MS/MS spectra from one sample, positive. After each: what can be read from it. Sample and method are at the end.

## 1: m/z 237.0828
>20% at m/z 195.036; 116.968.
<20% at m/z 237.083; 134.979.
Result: Probably not a sample metabolite as such: calcium adduct ion, CaC8H21O3S+. Confidence 0.93. It comes off at 29.8 min.

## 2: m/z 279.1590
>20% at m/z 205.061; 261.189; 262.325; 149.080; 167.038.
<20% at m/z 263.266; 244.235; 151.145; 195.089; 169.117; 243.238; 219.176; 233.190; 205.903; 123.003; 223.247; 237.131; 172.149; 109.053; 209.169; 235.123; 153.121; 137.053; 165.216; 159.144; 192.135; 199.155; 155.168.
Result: Composition C16H23O4+; not identified further. A better scan would help confirm this. Some main peaks are unassigned, so the spectrum may be mixed. It comes off at 29.7 min.

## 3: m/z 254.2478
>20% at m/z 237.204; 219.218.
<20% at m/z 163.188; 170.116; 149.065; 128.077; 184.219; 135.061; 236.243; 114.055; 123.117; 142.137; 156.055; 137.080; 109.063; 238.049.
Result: Composition C16H32NO+; not identified further. A better scan would help confirm this. Some main peaks are unassigned, so the spectrum may be mixed. It comes off at 28.3 min.

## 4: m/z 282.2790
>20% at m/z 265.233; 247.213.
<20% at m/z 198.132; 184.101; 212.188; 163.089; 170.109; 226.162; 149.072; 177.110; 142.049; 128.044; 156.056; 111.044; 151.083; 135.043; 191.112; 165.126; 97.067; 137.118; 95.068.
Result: Tentative composition C18H36NO+. Some main peaks are unassigned, so the spectrum may be mixed. It comes off at 28.9 min.

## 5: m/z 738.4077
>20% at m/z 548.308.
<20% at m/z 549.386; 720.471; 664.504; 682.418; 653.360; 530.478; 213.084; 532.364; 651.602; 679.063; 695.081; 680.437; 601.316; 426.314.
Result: Formula candidates: C35H64NO13S+, score 0.35. It comes off at 28.6 min.

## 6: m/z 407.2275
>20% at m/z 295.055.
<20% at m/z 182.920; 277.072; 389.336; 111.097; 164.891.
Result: Composition C20H39O4S2+; not identified further. A better scan would help confirm this. Some main peaks are unassigned, so the spectrum may be mixed. It comes off at 29.8 min.

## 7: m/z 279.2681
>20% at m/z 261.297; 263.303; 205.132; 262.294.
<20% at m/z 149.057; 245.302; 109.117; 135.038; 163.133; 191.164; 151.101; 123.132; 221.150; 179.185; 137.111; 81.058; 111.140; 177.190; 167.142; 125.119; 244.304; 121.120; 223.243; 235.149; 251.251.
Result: Composition C19H35O+; not identified further. A better scan would help confirm this. Some main peaks are unassigned, so the spectrum may be mixed. It comes off at 28.3 min.

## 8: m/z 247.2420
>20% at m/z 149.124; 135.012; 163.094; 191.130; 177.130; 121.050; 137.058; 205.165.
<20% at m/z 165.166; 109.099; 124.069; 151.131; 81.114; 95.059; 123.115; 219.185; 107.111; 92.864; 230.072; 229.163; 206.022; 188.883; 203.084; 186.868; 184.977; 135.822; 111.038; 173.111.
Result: Composition C18H31+; not identified further. A better scan would help confirm this. Some main peaks are unassigned, so the spectrum may be mixed. It comes off at 29.0 min.

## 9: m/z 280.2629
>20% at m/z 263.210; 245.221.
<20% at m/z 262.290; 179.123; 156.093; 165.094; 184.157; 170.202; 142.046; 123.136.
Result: Composition C18H34NO+; not identified further. A better scan would help confirm this. Some main peaks are unassigned, so the spectrum may be mixed. It comes off at 28.1 min.

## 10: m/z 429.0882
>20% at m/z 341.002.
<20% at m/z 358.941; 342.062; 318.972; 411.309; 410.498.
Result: Likely siloxane background ion. A better scan would help confirm this. Confidence 0.93. It comes off at 28.7 min.

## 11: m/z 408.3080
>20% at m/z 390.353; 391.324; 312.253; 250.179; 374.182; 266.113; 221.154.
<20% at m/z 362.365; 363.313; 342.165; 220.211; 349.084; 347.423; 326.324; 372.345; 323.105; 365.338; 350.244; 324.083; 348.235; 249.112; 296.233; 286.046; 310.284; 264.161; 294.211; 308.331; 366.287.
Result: Tentative composition C24H42NO4+. A better scan would help confirm this. It comes off at 28.1 min.

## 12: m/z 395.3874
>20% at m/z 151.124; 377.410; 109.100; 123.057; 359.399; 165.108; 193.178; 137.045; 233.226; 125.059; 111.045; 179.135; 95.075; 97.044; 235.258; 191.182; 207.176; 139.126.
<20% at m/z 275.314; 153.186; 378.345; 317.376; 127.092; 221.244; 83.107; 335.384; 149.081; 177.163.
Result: Composition C26H51O2+; not identified further. A better scan would help confirm this. Some main peaks are unassigned, so the spectrum may be mixed. It comes off at 29.5 min.

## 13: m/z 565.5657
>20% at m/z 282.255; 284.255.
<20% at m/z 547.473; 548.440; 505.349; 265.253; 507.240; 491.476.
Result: Composition C36H73N2O2+; not identified further. A better scan would help confirm this. Confidence 0.95. It comes off at 29.4 min.

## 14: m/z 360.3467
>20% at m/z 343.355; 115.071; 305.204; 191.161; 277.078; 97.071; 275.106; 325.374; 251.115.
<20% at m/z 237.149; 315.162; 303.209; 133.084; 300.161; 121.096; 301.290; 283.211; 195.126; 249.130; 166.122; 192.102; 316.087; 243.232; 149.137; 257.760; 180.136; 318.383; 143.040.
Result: Tentative composition C21H46NO3+. Some main peaks are unassigned, so the spectrum may be mixed. It comes off at 29.2 min.

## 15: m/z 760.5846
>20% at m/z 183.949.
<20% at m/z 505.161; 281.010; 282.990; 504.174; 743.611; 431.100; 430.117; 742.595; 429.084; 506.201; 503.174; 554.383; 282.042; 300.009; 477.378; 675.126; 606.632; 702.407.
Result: Tentative composition C42H83NO8P+. A better scan would help confirm this. Some main peaks are unassigned, so the spectrum may be mixed. It comes off at 28.9 min.

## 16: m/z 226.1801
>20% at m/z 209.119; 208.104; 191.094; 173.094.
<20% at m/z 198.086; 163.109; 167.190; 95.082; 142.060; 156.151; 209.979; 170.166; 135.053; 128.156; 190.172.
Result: Composition C13H24NO2+; not identified further. A better scan would help confirm this. Some main peaks are unassigned, so the spectrum may be mixed. It comes off at 28.1 min.

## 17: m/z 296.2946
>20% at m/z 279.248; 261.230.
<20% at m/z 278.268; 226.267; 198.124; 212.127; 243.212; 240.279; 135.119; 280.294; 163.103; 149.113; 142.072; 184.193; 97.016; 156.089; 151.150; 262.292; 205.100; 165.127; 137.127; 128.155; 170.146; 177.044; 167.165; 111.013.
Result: Composition C19H38NO+; not identified further. A better scan would help confirm this. Some main peaks are unassigned, so the spectrum may be mixed. It comes off at 28.9 min.

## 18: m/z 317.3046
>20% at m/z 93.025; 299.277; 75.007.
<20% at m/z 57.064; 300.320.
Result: Tentative composition C19H41O3+. A better scan would help confirm this. Some main peaks are unassigned, so the spectrum may be mixed. It comes off at 28.3 min.

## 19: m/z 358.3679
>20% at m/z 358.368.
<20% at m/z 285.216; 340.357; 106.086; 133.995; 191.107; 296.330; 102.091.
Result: Composition C22H48NO2+; not identified further. It comes off at 28.2 min.

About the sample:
Organism or sample type: Homo sapiens
Mass spectrometer: LTQ Orbitrap Velos
This injection: treatment: icMERS-CoV infection; method: lipidomics, positive mode; material: Calu-3 2B4 cells; time: 24 hours
Dataset: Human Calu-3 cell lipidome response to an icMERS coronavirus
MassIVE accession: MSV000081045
